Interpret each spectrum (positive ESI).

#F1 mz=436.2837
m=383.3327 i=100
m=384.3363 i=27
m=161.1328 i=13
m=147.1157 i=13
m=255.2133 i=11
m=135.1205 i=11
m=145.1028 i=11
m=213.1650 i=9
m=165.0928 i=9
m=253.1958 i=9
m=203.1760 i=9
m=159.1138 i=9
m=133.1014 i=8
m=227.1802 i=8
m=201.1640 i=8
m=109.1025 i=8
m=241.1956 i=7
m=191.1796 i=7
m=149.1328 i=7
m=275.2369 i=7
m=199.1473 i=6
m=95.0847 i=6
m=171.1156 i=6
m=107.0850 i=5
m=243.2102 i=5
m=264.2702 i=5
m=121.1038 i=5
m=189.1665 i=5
Low-mass fragments fit 165.0928 C10H13O2+, 161.1328 C12H17+, 149.1328 C11H17+, 145.1028 C11H13+, 133.1014 C10H13+, 109.1025 C8H13+. tR 408 s.

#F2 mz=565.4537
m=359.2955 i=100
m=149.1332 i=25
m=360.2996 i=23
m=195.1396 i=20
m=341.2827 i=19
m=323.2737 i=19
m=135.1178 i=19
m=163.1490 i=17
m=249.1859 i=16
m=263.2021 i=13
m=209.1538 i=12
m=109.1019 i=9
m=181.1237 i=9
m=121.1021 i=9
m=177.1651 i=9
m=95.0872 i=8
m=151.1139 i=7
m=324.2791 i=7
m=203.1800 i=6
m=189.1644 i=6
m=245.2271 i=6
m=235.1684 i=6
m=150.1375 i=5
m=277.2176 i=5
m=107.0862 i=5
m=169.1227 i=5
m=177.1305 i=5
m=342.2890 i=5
Low-mass fragments fit 163.1490 C12H19+, 149.1332 C11H17+, 135.1178 C10H15+, 121.1021 C9H13+, 109.1019 C8H13+, 107.0862 C8H11+. tR 449 s.

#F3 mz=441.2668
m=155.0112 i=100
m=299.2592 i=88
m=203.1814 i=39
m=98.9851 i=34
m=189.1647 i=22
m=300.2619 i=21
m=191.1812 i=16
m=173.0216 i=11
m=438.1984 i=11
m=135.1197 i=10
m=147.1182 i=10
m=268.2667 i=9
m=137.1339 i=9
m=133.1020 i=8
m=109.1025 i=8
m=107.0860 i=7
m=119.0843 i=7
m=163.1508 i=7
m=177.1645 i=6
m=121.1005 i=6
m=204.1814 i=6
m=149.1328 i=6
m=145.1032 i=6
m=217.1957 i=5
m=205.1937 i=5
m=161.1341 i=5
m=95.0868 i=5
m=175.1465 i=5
Low-mass fragments fit 161.1341 C12H17+, 149.1328 C11H17+, 147.1182 C11H15+, 137.1339 C10H17+, 133.1020 C10H13+, 109.1025 C8H13+, 107.0860 C8H11+, 95.0868 C7H11+. tR 399 s.

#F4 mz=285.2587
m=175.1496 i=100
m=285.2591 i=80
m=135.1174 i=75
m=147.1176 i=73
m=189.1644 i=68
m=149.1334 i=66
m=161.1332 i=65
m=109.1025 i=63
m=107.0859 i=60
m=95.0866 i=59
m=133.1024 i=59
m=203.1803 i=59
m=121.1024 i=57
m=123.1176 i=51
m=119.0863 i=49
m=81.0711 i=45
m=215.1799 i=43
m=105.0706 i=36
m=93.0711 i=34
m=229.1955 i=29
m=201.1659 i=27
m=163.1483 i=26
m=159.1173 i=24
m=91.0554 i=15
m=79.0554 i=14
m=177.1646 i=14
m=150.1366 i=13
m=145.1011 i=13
Tentatively pregnanediol, CC(O)C1CCC2C3CCC4CC(O)CCC4(C)C3CCC12C (C21H36O2, [M+H-2H2O]+). tR 401 s.
Possible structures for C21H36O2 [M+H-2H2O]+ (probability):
- pregnanediol, CC(O)C1CCC2C3CCC4CC(O)CCC4(C)C3CCC12C: 52%
- not listed: 48%
Peaks:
- 79.0554: C6H7+
- 81.0711: C6H9+
- 91.0554: C7H7+
- 93.0711: C7H9+
- 95.0866: C7H11+
- 105.0706: C8H9+
- 107.0859: C8H11+
- 109.1025: C8H13+
- 119.0863: C9H11+
- 121.1024: C9H13+
- 123.1176: C9H15+
- 133.1024: C10H13+
- 135.1174: C10H15+
- 145.1011: C11H13+
- 147.1176: C11H15+
- 149.1334: C11H17+
- 159.1173: C12H15+
- 161.1332: C12H17+
- 163.1483: C12H19+
- 175.1496: C13H19+
- 177.1646: C13H21+
- 189.1644: C14H21+
- 201.1659: C15H21+
- 203.1803: C15H23+
- 215.1799: C16H23+
- 229.1955: C17H25+
- 285.2591: precursor

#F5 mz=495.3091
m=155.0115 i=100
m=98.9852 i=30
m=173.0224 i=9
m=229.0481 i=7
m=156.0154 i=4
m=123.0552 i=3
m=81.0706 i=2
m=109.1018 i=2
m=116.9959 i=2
C24H48O8P+; most likely C24H47O8P as [M+H]+. No structure assigned. Likely class: Glycerophospholipids. tR 450 s.
Peaks:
- 98.9852: H4O4P+
- 155.0115: C3H8O5P+
- 173.0224: C3H10O6P+
- 229.0481: C6H14O7P+

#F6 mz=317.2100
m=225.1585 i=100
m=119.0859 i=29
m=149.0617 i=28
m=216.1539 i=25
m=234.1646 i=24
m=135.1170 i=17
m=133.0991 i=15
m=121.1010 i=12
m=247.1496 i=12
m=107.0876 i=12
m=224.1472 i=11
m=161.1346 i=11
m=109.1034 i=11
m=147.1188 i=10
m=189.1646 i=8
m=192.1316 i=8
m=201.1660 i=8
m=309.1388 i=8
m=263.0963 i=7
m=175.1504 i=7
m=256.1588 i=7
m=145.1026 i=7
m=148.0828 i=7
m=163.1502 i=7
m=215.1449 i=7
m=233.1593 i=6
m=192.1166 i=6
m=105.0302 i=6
Ion formula C18H30NaO3+; adduct and structure open. This ion alone may not settle the call. Some main peaks are unassigned, so the spectrum may be mixed. tR 436 s.

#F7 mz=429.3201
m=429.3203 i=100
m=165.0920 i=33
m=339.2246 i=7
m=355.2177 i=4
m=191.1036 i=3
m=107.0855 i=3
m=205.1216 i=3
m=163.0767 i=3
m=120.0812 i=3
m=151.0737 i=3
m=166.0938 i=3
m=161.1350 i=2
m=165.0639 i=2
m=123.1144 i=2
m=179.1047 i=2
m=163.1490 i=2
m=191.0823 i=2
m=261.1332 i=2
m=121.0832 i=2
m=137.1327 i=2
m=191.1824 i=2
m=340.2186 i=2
Low-mass fragments fit 163.1490 C12H19+, 137.1327 C10H17+, 120.0812 C8H10N+, 107.0855 C8H11+. tR 468 s.

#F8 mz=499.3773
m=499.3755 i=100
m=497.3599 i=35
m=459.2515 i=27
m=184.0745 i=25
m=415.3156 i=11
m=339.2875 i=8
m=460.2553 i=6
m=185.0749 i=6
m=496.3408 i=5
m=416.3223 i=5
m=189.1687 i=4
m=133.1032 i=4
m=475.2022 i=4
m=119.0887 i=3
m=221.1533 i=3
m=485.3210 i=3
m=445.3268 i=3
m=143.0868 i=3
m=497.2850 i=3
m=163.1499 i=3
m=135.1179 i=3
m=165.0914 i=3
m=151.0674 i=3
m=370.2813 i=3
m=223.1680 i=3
Low-mass fragments fit 163.1499 C12H19+, 143.0868 C11H11+, 135.1179 C10H15+. tR 429 s.

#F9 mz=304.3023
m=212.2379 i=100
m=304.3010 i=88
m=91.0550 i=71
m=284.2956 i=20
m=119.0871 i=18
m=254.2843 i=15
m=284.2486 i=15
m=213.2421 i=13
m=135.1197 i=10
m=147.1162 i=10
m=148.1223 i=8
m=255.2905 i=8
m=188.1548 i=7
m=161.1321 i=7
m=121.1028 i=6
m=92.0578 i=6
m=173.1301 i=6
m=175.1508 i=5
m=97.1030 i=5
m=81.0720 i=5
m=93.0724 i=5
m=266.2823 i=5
Best ion formula, uncertain: C21H38N+. Likely class: Benzene and substituted derivatives. tR 416 s.
Peaks:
- 91.0550: C7H7+
- 119.0871: C9H11+
- 121.1028: C9H13+
- 212.2379: C14H30N+
- 304.3010: precursor

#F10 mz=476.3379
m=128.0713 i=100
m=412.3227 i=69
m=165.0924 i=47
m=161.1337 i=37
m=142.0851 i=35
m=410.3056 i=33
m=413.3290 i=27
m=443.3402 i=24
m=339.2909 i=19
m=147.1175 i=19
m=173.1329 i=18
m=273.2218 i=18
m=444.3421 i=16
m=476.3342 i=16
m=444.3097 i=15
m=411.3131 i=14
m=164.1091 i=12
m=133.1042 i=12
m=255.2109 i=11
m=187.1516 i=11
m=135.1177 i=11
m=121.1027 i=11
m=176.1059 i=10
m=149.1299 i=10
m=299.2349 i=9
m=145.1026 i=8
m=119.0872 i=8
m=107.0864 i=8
Best ion formula, uncertain: C28H46NO5+. tR 427 s.
Peaks:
- 107.0864: C8H11+
- 119.0872: C9H11+
- 121.1027: C9H13+
- 128.0713: C6H10NO2+
- 135.1177: C10H15+
- 145.1026: C11H13+
- 147.1175: C11H15+
- 161.1337: C12H17+
- 165.0924: C10H13O2+
- 173.1329: C13H17+
- 255.2109: C19H27+
- 273.2218: C19H29O+
- 339.2909: C21H39O3+
- 411.3131: C24H43O5+
- 412.3227: C27H42NO2+

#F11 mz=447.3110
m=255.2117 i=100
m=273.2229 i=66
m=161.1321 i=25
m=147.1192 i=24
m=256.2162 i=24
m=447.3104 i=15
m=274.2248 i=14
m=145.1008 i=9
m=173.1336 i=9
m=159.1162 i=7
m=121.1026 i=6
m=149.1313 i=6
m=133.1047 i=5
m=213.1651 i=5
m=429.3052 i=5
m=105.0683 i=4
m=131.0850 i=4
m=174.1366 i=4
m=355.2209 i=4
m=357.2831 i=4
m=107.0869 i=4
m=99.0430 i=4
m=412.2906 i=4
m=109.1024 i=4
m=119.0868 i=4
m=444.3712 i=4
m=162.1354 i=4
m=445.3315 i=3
Low-mass fragments fit 173.1336 C13H17+, 121.1026 C9H13+. tR 442 s.

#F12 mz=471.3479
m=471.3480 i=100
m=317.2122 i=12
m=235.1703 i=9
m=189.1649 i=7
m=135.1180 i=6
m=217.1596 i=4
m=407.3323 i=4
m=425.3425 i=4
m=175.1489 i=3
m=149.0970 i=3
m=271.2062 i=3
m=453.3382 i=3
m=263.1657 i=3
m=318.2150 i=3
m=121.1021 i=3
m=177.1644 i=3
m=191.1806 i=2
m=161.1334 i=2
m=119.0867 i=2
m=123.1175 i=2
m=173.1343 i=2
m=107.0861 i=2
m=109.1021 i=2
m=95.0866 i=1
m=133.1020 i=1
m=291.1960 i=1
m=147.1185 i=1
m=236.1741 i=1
[M+H]+ of C30H46O4, probably enoxolone, CC1(C(=O)O)CCC2(C)CCC3(C)C(=CC(=O)C4C5(C)CCC(O)C(C)(C)C5CCC43C)C2C1. tR 443 s.
Possible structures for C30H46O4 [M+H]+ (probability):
- enoxolone, CC1(C(=O)O)CCC2(C)CCC3(C)C(=CC(=O)C4C5(C)CCC(O)C(C)(C)C5CCC43C)C2C1: 86%
- not listed: 14%
Peaks:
- 95.0866: C7H11+
- 107.0861: C8H11+
- 109.1021: C8H13+
- 119.0867: C9H11+
- 121.1021: C9H13+
- 123.1175: C9H15+
- 133.1020: C10H13+
- 135.1180: C10H15+
- 147.1185: C11H15+
- 149.0970: C10H13O+
- 161.1334: C12H17+
- 173.1343: C13H17+
- 175.1489: C13H19+
- 177.1644: C13H21+
- 189.1649: C14H21+
- 191.1806: C14H23+
- 217.1596: C15H21O+
- 235.1703: C15H23O2+
- 263.1657: C16H23O3+
- 271.2062: C19H27O+
- 291.1960: C18H27O3+
- 317.2122: C20H29O3+
- 407.3323: C29H43O+
- 425.3425: C29H45O2+
- 453.3382: C30H45O3+
- 471.3480: precursor

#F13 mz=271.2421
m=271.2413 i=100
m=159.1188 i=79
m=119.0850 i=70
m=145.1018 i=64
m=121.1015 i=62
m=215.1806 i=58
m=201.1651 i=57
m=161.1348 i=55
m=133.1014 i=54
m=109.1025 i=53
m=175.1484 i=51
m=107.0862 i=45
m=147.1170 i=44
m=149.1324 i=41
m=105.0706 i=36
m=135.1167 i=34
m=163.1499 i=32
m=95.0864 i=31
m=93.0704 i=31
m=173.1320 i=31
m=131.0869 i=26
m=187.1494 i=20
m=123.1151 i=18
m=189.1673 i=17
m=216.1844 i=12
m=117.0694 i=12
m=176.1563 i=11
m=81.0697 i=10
Losses from the precursor: C4H8 to 215.1806. Low-mass fragments fit 163.1499 C12H19+, 147.1170 C11H15+, 145.1018 C11H13+, 133.1014 C10H13+, 131.0869 C10H11+, 121.1015 C9H13+, 109.1025 C8H13+, 107.0862 C8H11+, 105.0706 C8H9+, 95.0864 C7H11+, 93.0704 C7H9+, 81.0697 C6H9+. tR 432 s.

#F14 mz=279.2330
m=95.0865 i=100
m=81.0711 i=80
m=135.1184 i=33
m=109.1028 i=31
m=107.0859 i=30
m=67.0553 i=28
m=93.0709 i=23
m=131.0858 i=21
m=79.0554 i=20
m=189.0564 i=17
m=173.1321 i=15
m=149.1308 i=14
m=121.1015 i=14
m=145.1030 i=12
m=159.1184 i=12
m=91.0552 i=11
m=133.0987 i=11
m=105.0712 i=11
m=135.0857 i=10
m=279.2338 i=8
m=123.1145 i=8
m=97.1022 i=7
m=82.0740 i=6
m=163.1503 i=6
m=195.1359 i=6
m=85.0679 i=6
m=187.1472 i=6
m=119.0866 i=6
Likely the lipid FA 18:3 (C18H30O2, [M+H]+). tR 425 s.
Peaks:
- 67.0553: C5H7+
- 79.0554: C6H7+
- 81.0711: C6H9+
- 91.0552: C7H7+
- 93.0709: C7H9+
- 95.0865: C7H11+
- 97.1022: C7H13+
- 105.0712: C8H9+
- 107.0859: C8H11+
- 109.1028: C8H13+
- 119.0866: C9H11+
- 121.1015: C9H13+
- 131.0858: C10H11+
- 135.1184: C10H15+
- 145.1030: C11H13+
- 279.2338: precursor

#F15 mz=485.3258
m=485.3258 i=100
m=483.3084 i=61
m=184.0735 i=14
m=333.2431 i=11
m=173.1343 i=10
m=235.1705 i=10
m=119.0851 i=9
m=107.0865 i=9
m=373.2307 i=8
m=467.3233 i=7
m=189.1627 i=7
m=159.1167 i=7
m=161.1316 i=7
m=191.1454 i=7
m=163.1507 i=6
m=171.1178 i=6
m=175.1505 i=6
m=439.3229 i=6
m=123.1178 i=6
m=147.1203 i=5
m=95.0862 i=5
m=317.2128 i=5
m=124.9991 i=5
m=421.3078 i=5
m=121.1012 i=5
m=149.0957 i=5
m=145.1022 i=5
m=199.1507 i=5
Low-mass fragments fit 173.1343 C13H17+, 171.1178 C13H15+, 145.1022 C11H13+, 123.1178 C9H15+, 121.1012 C9H13+, 107.0865 C8H11+, 95.0862 C7H11+. tR 404 s.

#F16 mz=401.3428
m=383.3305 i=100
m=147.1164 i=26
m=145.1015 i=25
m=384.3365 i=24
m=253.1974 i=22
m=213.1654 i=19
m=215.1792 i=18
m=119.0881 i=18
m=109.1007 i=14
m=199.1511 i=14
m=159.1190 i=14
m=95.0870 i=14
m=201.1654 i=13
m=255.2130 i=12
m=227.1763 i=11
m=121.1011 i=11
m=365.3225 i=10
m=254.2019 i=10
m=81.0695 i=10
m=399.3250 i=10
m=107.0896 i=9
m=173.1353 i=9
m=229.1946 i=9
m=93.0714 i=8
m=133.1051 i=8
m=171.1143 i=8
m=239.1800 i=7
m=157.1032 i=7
Ion formula C27H45O2+; adduct and structure open. tR 408 s.

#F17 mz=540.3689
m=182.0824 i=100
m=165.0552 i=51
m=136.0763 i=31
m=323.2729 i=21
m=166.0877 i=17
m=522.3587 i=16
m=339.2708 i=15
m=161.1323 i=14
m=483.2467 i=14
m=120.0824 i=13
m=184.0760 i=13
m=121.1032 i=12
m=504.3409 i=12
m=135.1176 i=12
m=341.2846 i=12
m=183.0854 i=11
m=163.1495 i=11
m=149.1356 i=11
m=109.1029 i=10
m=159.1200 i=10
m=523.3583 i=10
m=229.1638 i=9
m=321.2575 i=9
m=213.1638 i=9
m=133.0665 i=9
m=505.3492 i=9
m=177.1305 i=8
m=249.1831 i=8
Tentatively tyrosinolithocholic acid, CC(CCC(=O)NC(Cc1ccc(O)cc1)C(=O)O)C1CCC2C3CCC4CC(O)CCC4(C)C3CCC12C or a related isomer (C33H49NO5, [M+H]+). Likely class: Steroids and steroid derivatives. tR 411 s.
Possible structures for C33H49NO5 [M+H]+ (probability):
- tyrosinolithocholic acid, CC(CCC(=O)NC(Cc1ccc(O)cc1)C(=O)O)C1CCC2C3CCC4CC(O)CCC4(C)C3CCC12C: 32%
- CC(CCC(=O)NC(Cc1ccc(O)cc1)C(=O)O)C1CCC2C3C(O)CC4CCCCC4(C)C3CCC12C (in silico): 4%
- not listed: 64%
Peaks:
- 120.0824: C8H10N+
- 133.0665: C9H9O+
- 135.1176: C10H15+
- 136.0763: C8H10NO+
- 163.1495: C12H19+
- 165.0552: C9H9O3+
- 166.0877: C9H12NO2+
- 182.0824: C9H12NO3+
- 184.0760: C12H10NO+
- 213.1638: C16H21+
- 339.2708: C24H35O+
- 341.2846: C24H37O+
- 522.3587: C33H48NO4+

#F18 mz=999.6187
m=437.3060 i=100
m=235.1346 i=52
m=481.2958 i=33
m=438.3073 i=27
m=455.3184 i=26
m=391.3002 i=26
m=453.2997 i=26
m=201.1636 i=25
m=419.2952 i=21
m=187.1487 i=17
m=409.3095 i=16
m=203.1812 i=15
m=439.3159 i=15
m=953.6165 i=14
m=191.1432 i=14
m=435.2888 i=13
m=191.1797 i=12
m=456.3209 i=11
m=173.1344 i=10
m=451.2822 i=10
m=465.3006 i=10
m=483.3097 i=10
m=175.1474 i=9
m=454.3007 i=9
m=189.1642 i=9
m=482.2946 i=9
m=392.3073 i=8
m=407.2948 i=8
Losses from the precursor: CH2O2 to 953.6165. Low-mass fragments fit 173.1344 C13H17+. tR 415 s.

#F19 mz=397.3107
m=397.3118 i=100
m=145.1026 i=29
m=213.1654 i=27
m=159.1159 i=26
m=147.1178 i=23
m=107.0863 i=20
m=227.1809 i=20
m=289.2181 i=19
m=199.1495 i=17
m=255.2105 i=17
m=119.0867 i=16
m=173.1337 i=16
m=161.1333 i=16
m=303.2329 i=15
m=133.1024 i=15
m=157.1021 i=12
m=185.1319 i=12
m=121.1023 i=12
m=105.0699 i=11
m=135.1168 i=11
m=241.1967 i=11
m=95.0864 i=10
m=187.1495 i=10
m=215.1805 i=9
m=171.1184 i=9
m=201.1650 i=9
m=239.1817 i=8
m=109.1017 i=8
C27H41O2+; most likely C27H44O4 as [M+H-2H2O]+. No structure assigned. Likely class: Steroids and steroid derivatives. tR 398 s.
Peaks:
- 95.0864: C7H11+
- 105.0699: C8H9+
- 107.0863: C8H11+
- 109.1017: C8H13+
- 119.0867: C9H11+
- 121.1023: C9H13+
- 133.1024: C10H13+
- 135.1168: C10H15+
- 145.1026: C11H13+
- 147.1178: C11H15+
- 157.1021: C12H13+
- 161.1333: C12H17+
- 171.1184: C13H15+
- 173.1337: C13H17+
- 187.1495: C14H19+
- 199.1495: C15H19+
- 201.1650: C15H21+
- 213.1654: C16H21+
- 215.1805: C16H23+
- 227.1809: C17H23+
- 239.1817: C18H23+
- 241.1967: C18H25+
- 289.2181: C19H29O2+
- 303.2329: C20H31O2+
- 397.3118: precursor

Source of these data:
Source given for the study: food metagenome
MS platform: maXis
Study design: Untargeted LC-MS/MS metabolomics of a plate of diverse complex food samples from the Global FoodOmics project. Each run is a different food item extracted with ethanol; no treatment comparison is designed.
Preparation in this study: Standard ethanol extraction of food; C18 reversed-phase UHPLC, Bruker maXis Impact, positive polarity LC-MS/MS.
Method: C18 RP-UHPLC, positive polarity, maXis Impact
Extract: ethanol
Material: food
Dataset: GFOP - Food - Plate9 complex
Repository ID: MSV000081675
